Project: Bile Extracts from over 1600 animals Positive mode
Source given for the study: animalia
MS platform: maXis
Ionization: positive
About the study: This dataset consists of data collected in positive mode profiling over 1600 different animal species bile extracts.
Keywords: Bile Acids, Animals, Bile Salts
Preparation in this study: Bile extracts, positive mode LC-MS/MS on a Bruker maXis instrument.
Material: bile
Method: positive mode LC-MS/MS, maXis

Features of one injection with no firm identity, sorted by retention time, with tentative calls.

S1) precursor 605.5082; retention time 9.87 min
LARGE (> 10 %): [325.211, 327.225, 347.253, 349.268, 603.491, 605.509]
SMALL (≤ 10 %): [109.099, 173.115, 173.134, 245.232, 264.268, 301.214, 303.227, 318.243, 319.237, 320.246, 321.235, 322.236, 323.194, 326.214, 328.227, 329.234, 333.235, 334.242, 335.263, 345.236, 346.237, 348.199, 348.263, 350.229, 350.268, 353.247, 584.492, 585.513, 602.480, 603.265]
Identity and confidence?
Tentative composition C38H69O5+. Another ion of the same compound would help confirm this. Much of the strong signal is not assigned to this ion.

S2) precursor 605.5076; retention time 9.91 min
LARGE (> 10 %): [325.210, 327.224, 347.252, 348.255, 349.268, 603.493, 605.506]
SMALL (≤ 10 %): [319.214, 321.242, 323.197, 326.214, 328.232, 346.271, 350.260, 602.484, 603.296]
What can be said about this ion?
Tentative composition C38H69O5+. Another ion of the same compound would help confirm this.

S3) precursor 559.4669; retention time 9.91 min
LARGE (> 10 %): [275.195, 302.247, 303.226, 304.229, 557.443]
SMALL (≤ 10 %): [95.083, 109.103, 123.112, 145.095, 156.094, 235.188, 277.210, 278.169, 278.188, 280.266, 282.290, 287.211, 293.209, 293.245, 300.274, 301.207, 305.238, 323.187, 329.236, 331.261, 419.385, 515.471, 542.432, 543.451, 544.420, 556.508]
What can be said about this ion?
Tentative composition C36H63O4+. A better scan would help confirm this. Much of the strong signal is not assigned to this ion.

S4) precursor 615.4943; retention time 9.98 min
LARGE (> 10 %): [264.267, 318.242, 330.245, 331.221 [C19H32NaO3+], 332.215, 332.255, 333.238 [C19H34NaO3+], 334.232, 335.249, 345.240 [C20H34NaO3+], 588.486, 613.475, 613.543, 615.493 [C37H68NaO5+ precursor]]
SMALL (≤ 10 %): [147.119, 286.205, 290.201, 304.228, 305.206 [C17H30NaO3+], 306.274, 319.240, 325.207, 329.219, 337.250, 343.216, 346.226, 346.257, 347.252 [C20H36NaO3+], 350.279, 351.262, 402.377, 490.429, 589.510, 600.498, 612.494, 613.425]
Identity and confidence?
Tentative composition C37H68NaO5+.

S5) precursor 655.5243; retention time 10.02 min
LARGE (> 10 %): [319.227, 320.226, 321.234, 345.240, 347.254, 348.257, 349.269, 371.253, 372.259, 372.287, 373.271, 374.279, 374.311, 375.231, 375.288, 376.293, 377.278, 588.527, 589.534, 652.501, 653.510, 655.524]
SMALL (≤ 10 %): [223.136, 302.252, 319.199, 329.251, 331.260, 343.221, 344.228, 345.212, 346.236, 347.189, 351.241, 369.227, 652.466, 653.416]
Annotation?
Ranked ion formulas (unconfirmed): C37H71N2O7+, score 0.15.

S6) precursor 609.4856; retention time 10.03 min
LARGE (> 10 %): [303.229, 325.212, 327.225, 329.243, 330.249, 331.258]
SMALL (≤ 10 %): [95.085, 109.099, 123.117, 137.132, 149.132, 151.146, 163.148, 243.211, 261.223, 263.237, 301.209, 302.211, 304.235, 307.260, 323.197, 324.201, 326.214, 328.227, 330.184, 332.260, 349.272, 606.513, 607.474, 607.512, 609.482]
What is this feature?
Ranked ion formulas (unconfirmed): C32H69N2O6S+, score 0.13.

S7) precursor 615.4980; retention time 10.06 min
LARGE (> 10 %): [264.263, 304.226, 306.197, 306.245, 318.242, 319.248, 331.222 [C19H32NaO3+], 332.257, 333.238 [C19H34NaO3+], 334.243, 335.239, 336.258, 345.232, 347.254, 349.249, 359.254 [C21H36NaO3+], 588.468, 613.474, 615.501 [C37H68NaO5+ precursor]]
SMALL (≤ 10 %): [109.103, 133.103, 191.114, 221.219, 248.145, 287.210, 301.214, 302.231, 303.223, 305.238, 318.197, 330.239, 348.266, 405.341, 589.485, 612.480, 613.404]
What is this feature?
Tentative composition C37H68NaO5+.

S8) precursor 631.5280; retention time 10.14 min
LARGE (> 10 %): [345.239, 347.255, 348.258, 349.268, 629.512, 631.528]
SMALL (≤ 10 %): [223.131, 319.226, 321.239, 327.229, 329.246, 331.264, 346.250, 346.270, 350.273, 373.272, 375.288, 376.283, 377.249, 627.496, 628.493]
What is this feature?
Likely inorganic or metal-containing ion. A better scan would help confirm this. (p = 0.75)

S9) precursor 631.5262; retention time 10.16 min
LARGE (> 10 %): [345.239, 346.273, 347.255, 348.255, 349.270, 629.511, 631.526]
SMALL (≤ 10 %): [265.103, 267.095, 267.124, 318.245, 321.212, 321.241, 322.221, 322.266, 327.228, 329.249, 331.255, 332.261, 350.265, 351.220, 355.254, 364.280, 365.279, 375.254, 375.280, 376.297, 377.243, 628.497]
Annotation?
Likely inorganic or metal-containing ion. A better scan would help confirm this. (p = 0.78)

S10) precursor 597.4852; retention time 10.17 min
LARGE (> 10 %): [303.229, 315.228, 317.243 [C19H34NaO2+], 318.242, 325.215, 329.246, 595.474, 597.488 [C37H66NaO4+ precursor]]
SMALL (≤ 10 %): [95.089, 98.055, 107.081, 109.100, 173.133, 233.079, 245.199, 245.227, 263.222, 304.231, 311.288, 316.233, 316.260, 319.226, 319.261, 325.172, 326.206, 329.188, 330.253, 331.253, 331.306, 336.258, 339.229 [C21H32NaO2+], 340.232, 343.256, 594.471, 594.503, 595.431]
Annotation?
Tentative composition C37H66NaO4+. A better scan would help confirm this. (p = 0.72).
Candidates for C37H66O4 [M+Na]+, with the chance of each: 8-[(Z)-octadec-9-enoyl]oxynonadeca-9,12-dienoic acid, CCCCCCC=CCC=CC(CCCCCCC(=O)O)OC(=O)CCCCCCCC=CCCCCCCCC 0.14; other 0.86

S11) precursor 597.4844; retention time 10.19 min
LARGE (> 10 %): [303.231, 315.228 [C19H32NaO2+], 316.229, 317.243 [C19H34NaO2+], 318.246, 329.241, 595.471, 597.486 [C37H66NaO4+ precursor]]
SMALL (≤ 10 %): [123.118, 125.132, 131.086, 135.117, 159.116, 173.135, 189.161, 210.202, 227.086, 243.197, 261.209, 264.268, 293.247, 304.227, 305.239, 311.181, 311.206, 319.246, 325.211 [C20H30NaO2+], 326.215, 329.156, 330.250, 331.257, 336.242, 339.238, 340.358, 343.270, 595.413]
What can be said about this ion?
Tentative composition C37H66NaO4+. A better scan would help confirm this. (p = 0.72).
Candidates for C37H66O4 [M+Na]+, with the chance of each: 8-[(Z)-octadec-9-enoyl]oxynonadeca-9,12-dienoic acid, CCCCCCC=CCC=CC(CCCCCCC(=O)O)OC(=O)CCCCCCCC=CCCCCCCCC 0.14; other 0.86

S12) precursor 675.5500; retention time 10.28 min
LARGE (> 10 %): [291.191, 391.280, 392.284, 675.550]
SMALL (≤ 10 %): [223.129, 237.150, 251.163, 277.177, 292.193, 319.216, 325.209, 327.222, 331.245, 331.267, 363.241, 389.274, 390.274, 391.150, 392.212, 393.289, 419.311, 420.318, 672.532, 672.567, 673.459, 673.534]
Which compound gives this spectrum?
Ranked ion formulas (unconfirmed): C37H75N2O8+, score 0.10.

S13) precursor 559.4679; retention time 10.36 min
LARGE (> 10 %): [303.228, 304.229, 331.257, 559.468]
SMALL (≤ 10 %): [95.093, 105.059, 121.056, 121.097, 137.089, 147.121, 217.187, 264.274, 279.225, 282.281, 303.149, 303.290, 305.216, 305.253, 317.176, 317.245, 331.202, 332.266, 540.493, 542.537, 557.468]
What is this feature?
Ranked ion formulas (unconfirmed): C31H63N2O6+, score 0.18.

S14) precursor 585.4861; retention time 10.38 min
LARGE (> 10 %): [303.229, 304.233, 331.260, 332.265, 585.485 [C36H66NaO4+ precursor]]
SMALL (≤ 10 %): [109.102, 135.120, 277.214, 303.133, 305.242 [C18H34NaO2+], 306.245, 317.248, 329.241, 333.260]
Annotation?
Ion C36H66NaO4+, likely [M+Na]+ of C36H66O4; structure open. Class: Fatty Acyls. (p = 0.96).
Candidates for C36H66O4 [M+Na]+, with the chance of each: 8-[(11Z,14Z)-icosa-11,14-dienoyl]oxyhexadecanoic acid, CCCCCC=CCC=CCCCCCCCCCC(=O)OC(CCCCCCCC)CCCCCCC(=O)O 0.07; 10-[(11Z,14Z)-icosa-11,14-dienoyl]oxyhexadecanoic acid, CCCCCC=CCC=CCCCCCCCCCC(=O)OC(CCCCCC)CCCCCCCCC(=O)O 0.05; [(Z)-octadec-9-enoyl] (Z)-octadec-9-eneperoxoate, CCCCCCCCC=CCCCCCCCC(=O)OOC(=O)CCCCCCCC=CCCCCCCCC 0.05; 9-[(11Z,14Z)-icosa-11,14-dienoyl]oxyhexadecanoic acid, CCCCCC=CCC=CCCCCCCCCCC(=O)OC(CCCCCCC)CCCCCCCC(=O)O 0.04; other 0.79

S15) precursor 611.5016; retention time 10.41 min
LARGE (> 10 %): [303.228 [C18H32NaO2+], 329.243 [C20H34NaO2+], 331.260, 332.263, 611.503 [C38H68NaO4+ precursor]]
SMALL (≤ 10 %): [304.233, 305.237, 325.213, 326.215, 327.231, 330.242, 333.265, 353.232, 609.468]
What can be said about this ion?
Tentative composition C38H68NaO4+. Another ion of the same compound would help confirm this. (p = 0.62)
